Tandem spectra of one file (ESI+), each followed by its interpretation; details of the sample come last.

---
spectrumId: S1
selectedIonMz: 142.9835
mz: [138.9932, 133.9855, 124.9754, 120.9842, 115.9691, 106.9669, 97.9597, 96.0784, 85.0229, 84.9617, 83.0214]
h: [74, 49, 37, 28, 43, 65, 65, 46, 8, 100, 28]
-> Ion formula probably C2H7O3S2+. Much of the strong signal is not assigned to this ion. Observed at 300 s.

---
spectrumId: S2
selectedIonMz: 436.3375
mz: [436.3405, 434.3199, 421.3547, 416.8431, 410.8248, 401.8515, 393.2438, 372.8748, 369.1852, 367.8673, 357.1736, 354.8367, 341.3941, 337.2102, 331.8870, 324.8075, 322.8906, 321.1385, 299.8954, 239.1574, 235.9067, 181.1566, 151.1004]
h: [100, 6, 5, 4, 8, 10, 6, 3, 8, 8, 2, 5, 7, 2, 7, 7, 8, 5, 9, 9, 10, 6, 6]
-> Ion formula C24H47NNaO4+; adduct and structure open. This ion alone may not settle the call. Observed at 415 s.

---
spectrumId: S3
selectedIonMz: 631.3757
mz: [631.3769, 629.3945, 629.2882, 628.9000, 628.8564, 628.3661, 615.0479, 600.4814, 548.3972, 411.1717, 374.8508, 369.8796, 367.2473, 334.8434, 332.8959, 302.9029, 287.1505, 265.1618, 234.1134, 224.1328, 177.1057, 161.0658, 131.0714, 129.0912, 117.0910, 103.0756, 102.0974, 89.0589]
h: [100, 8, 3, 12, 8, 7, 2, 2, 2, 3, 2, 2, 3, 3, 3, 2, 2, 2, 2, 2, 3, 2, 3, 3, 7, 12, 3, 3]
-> By mass alone: 89.0589 C4H9O2+. Observed at 283 s.

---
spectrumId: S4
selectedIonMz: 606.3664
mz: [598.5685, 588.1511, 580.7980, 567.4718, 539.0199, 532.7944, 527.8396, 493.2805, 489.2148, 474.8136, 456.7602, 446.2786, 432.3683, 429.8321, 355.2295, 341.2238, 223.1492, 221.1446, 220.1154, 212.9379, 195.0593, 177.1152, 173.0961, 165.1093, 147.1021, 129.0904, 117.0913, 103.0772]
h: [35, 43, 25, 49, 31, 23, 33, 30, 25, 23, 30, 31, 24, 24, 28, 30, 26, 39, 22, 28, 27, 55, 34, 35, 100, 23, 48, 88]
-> Ion formula probably C26H56NO14+. This spectrum alone may not be enough to confirm it. Observed at 263 s.

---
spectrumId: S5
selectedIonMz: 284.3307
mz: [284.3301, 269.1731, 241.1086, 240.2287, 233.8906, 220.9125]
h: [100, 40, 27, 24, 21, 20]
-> Ion formula probably C19H42N+. Much of the strong signal is not assigned to this ion. Observed at 493 s.

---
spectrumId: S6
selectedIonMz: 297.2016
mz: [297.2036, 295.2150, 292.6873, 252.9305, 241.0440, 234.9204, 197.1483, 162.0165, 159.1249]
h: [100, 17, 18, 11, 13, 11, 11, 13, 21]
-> Ion formula C15H30NaO4+; adduct and structure open. This ion alone may not settle the call. Observed at 349 s.

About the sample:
Organism: Homo sapiens
MS platform: maXis
Run details: material: facial skin swab; extract: ethanol-water 1:1; method: C18 reverse phase, ESI positive, maXis; clinical group: healthy
Data set: Shiseido skin samples
